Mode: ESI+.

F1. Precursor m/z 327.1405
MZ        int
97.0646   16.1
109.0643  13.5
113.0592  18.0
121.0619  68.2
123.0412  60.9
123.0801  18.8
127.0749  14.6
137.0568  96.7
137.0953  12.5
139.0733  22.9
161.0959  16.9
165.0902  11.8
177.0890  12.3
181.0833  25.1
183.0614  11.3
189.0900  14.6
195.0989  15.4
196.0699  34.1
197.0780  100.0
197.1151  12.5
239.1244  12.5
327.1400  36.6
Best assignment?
Ion C14H24NaO7+, likely [M+Na]+ of C14H24O7; structure open. Observed at 382 s.
Peak assignments: 97.0646 C6H9O+; 109.0643 C7H9O+; 113.0592 C6H9O2+; 121.0619 C6H10NaO+; 127.0749 C7H11O2+; 137.0568 C6H10NaO2+; 137.0953 C9H13O+; 139.0733 C6H12NaO2+; 161.0959 C11H13O+; 165.0902 C10H13O2+; 177.0890 C9H14NaO2+; 181.0833 C8H14NaO3+; 183.0614 C7H12NaO4+; 189.0900 C12H13O2+; 195.0989 C9H16NaO3+; 197.0780 C8H14NaO4+; 197.1151 C9H18NaO3+; 239.1244 C11H20NaO4+; 327.1400 C14H24NaO7+ precursor

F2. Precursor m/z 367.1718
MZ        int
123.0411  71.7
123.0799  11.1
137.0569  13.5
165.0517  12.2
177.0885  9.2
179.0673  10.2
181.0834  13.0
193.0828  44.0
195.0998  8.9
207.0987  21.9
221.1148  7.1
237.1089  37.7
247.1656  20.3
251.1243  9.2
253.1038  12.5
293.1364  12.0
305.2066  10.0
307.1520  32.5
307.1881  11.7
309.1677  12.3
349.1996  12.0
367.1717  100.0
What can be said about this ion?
Ion C17H28NaO7+, likely [M+Na]+ of C17H28O7; structure open. This scan alone may not settle the call. Observed at 382 s.
Peak assignments: 137.0569 C6H10NaO2+; 165.0517 C7H10NaO3+; 177.0885 C9H14NaO2+; 179.0673 C8H12NaO3+; 181.0834 C8H14NaO3+; 193.0828 C9H14NaO3+; 207.0987 C10H16NaO3+; 221.1148 C11H18NaO3+; 237.1089 C11H18NaO4+; 247.1656 C14H24NaO2+; 251.1243 C12H20NaO4+; 253.1038 C11H18NaO5+; 307.1520 C15H24NaO5+; 367.1717 C17H28NaO7+ precursor

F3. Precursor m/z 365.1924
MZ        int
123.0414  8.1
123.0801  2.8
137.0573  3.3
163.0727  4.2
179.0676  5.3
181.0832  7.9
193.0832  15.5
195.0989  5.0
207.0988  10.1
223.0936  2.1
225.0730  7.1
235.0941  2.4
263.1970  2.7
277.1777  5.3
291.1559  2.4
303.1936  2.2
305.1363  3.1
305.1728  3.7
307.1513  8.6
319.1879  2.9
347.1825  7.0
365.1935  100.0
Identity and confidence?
Ion formula probably C20H29O6+. This scan alone may not settle the call. Observed at 389 s.

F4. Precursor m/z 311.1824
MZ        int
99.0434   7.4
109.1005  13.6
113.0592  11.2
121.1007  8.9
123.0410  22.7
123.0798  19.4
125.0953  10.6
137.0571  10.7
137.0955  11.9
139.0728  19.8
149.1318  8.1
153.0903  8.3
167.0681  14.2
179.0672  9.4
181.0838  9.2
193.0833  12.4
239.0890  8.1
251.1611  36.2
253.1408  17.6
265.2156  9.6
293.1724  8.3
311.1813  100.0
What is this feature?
Ion formula probably C15H28NaO5+. Observed at 391 s.
Peak assignments: 99.0434 C5H7O2+; 109.1005 C8H13+; 113.0592 C6H9O2+; 121.1007 C9H13+; 125.0953 C8H13O+; 137.0571 C6H10NaO2+; 137.0955 C9H13O+; 139.0728 C6H12NaO2+; 149.1318 C11H17+; 153.0903 C9H13O2+; 167.0681 C7H12NaO3+; 179.0672 C8H12NaO3+; 181.0838 C8H14NaO3+; 193.0833 C9H14NaO3+; 239.0890 C10H16NaO5+; 251.1611 C13H24NaO3+; 253.1408 C12H22NaO4+; 293.1724 C15H26NaO4+; 311.1813 C15H28NaO5+ precursor

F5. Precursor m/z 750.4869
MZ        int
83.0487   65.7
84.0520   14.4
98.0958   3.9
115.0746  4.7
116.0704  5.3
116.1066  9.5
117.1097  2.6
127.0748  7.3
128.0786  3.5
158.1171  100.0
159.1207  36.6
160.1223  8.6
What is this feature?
Ion formula probably C40H68N3O10+. Observed at 392 s.
Peak assignments: 83.0487 C5H7O+; 115.0746 C6H11O2+; 116.0704 C5H10NO2+; 116.1066 C6H14NO+; 127.0748 C7H11O2+; 158.1171 C8H16NO2+
Ranked candidates for C40H67N3O10 [M+H]+: COC1(C)CC(OC2C(C)C(=O)N(C)C(Cc3ccccc3)C(=O)N(C)CC(C)CC(C)(O)C(OC3OC(C)CC(N(C)C)C3O)C2C)OC(C)C1O: 0.13; not listed: 0.87

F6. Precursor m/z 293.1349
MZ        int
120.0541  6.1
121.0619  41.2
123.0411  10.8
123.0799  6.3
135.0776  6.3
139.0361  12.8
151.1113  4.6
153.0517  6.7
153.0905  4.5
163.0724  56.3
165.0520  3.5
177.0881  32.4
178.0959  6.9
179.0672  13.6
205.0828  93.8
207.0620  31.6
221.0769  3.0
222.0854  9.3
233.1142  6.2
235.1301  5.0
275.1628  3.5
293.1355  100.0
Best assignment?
Ion formula probably C14H22NaO5+. Another ion of the same compound would help confirm this. Observed at 392 s.
Peak assignments: 121.0619 C6H10NaO+; 135.0776 C7H12NaO+; 139.0361 C5H8NaO3+; 151.1113 C10H15O+; 153.0517 C6H10NaO3+; 153.0905 C9H13O2+; 163.0724 C8H12NaO2+; 177.0881 C9H14NaO2+; 179.0672 C8H12NaO3+; 205.0828 C10H14NaO3+; 207.0620 C9H12NaO4+; 233.1142 C12H18NaO3+; 235.1301 C12H20NaO3+; 293.1355 C14H22NaO5+ precursor

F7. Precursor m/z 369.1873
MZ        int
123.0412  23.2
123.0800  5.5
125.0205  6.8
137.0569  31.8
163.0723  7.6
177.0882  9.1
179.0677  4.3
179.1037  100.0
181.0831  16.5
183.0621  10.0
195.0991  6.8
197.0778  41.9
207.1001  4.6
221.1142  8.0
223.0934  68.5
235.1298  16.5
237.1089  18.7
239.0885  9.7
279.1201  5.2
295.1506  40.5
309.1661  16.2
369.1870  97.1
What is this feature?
Ion C17H30NaO7+, likely [M+Na]+ of C17H30O7; structure open. Observed at 395 s.
Peak assignments: 125.0205 C4H6NaO3+; 137.0569 C6H10NaO2+; 163.0723 C8H12NaO2+; 177.0882 C9H14NaO2+; 179.0677 C8H12NaO3+; 179.1037 C9H16NaO2+; 181.0831 C8H14NaO3+; 183.0621 C7H12NaO4+; 195.0991 C9H16NaO3+; 197.0778 C8H14NaO4+; 207.1001 C10H16NaO3+; 221.1142 C11H18NaO3+; 223.0934 C10H16NaO4+; 235.1298 C12H20NaO3+; 237.1089 C11H18NaO4+; 239.0885 C10H16NaO5+; 295.1506 C14H24NaO5+; 309.1661 C15H26NaO5+; 369.1870 C17H30NaO7+ precursor

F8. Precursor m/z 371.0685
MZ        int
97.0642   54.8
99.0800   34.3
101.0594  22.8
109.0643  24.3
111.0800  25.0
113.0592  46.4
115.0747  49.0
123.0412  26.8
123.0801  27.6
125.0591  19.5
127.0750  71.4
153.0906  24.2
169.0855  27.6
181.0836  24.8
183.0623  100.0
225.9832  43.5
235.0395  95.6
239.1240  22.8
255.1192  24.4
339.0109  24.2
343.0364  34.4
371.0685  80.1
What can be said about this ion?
Mass differences fit C2H4 to 343.0364. Candidate ion formulas, none certain: C12H16N2NaO10+ 0.36. Observed at 401 s.

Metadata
Acquired on: LTQ Orbitrap Elite
Study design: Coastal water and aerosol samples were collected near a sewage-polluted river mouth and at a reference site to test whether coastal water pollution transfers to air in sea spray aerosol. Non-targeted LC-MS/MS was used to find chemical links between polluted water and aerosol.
Material: sea spray aerosol on filter
Run type: standard
Project: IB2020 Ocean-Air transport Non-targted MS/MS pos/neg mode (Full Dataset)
